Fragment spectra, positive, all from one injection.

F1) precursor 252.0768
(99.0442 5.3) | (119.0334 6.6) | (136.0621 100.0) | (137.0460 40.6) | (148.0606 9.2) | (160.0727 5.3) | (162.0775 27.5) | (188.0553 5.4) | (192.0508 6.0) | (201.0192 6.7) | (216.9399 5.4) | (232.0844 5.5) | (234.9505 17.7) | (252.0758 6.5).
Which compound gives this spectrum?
Small ions: 162.0775 C7H8N5+, 136.0621 C5H6N5+, 99.0442 C5H7O2+. Commonly read as 136.0621 (protonated adenine), though other structures fit. Retention 0.8 min.

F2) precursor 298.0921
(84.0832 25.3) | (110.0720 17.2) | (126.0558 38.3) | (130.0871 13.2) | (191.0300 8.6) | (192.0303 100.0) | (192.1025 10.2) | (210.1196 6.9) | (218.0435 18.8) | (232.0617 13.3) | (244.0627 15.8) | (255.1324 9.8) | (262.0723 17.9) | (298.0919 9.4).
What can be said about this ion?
Ion formula probably C13H16NO7+. A better scan would help confirm this. Retention 3.1 min.
Peak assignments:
- 298.0919 C13H16NO7+ (precursor)
- 262.0723 C13H12NO5+
- 232.0617 C12H10NO4+
- 192.1025 C11H14NO2+
- 192.0303 C9H6NO4+
- 130.0871 C6H12NO2+
- 126.0558 C6H8NO2+

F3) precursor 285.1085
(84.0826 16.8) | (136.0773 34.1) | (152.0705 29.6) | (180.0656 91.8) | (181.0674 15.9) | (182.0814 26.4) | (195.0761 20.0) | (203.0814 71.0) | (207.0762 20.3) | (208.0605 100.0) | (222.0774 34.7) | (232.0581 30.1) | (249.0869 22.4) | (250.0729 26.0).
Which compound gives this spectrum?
Losses from the precursor: 2 H2O to 249.0869. Formula candidates: C12H17N2O6+ (score 0.53, explains 66%). Top candidate: [M+H]+ of C12H16N2O6. Assuming C12H17N2O6+: assigned ions: 249.0869 C12H13N2O4+, 222.0774 C11H12NO4+, 208.0605 C10H10NO4+, 207.0762 C10H11N2O3+, 203.0814 C11H11N2O2+, 195.0761 C9H11N2O3+, 182.0814 C9H12NO3+, 180.0656 C9H10NO3+, 152.0705 C8H10NO2+. Retention 3.1 min.

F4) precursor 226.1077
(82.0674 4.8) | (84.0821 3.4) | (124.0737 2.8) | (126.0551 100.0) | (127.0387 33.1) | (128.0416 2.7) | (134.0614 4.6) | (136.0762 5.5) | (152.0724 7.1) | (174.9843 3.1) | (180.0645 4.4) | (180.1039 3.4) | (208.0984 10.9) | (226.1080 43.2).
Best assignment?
Likely formula C11H15NO4 ([M+H]+, ion C11H16NO4+). A better scan would help confirm this. Retention 3.2 min.
Chance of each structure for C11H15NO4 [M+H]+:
- Cc1c(O)c(=O)ccn1C1CCC(CO)O1, p=0.04
- ethyl 3-(3-hydroxy-2-methyl-4-oxo-1-pyridinyl)propanoate, CCOC(=O)CCn1ccc(=O)c(O)c1C, p=0.04
- Cc1cn(C2CCC(CO)O2)c(=O)cc1O, p=0.03
- not listed, p=0.89
Peak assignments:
- 226.1080 C11H16NO4+ (precursor)
- 136.0762 C8H10NO+
- 127.0387 C6H7O3+
- 126.0551 C6H8NO2+

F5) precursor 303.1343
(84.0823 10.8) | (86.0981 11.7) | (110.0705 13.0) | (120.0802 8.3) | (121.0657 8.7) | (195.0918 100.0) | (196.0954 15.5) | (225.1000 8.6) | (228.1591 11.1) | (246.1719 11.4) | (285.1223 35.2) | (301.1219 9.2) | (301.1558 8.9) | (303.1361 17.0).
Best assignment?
Likely formula C16H18N2O4 ([M+H]+, ion C16H19N2O4+). Retention 3.5 min.

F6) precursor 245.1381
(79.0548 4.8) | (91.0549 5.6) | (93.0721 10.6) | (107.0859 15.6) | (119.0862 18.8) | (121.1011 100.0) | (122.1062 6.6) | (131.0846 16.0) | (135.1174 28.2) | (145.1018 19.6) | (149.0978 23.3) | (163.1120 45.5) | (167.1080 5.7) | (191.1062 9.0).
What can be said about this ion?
Likely formula C12H20O5 ([M+H]+, ion C12H21O5+). Retention 3.8 min.
Peak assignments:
- 191.1062 C12H15O2+
- 163.1120 C11H15O+
- 145.1018 C11H13+
- 135.1174 C10H15+
- 121.1011 C9H13+
- 119.0862 C9H11+
- 107.0859 C8H11+
- 91.0549 C7H7+
- 79.0548 C6H7+

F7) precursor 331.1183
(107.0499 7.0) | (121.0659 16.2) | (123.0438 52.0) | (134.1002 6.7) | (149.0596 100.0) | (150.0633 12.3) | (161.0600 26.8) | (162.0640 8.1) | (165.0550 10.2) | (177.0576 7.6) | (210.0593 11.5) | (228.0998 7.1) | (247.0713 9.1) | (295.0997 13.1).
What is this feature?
Ion formula probably C18H19O6+. This ion alone may not settle the call. Retention 4.0 min.
Peak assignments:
- 165.0550 C9H9O3+
- 161.0600 C10H9O2+
- 149.0596 C9H9O2+
- 123.0438 C7H7O2+
- 121.0659 C8H9O+
- 107.0499 C7H7O+

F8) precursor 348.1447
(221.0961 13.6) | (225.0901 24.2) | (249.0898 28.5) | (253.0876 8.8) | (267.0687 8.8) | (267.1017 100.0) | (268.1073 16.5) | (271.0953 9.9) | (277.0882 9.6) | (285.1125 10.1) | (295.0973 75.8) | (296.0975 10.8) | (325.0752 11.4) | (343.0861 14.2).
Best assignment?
Ion formula probably C18H22NO6+. This spectrum alone may not be enough to confirm it. Retention 4.3 min.
Peak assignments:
- 295.0973 C18H15O4+
- 285.1125 C17H17O4+
- 267.1017 C17H15O3+
- 221.0961 C16H13O+

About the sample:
Species: Mus musculus
Mass spectrometer: maXis
Study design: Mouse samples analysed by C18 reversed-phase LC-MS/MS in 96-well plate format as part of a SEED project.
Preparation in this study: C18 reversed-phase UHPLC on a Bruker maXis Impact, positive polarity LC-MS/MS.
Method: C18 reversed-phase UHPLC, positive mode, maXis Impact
Data set: SEED - select analysis files
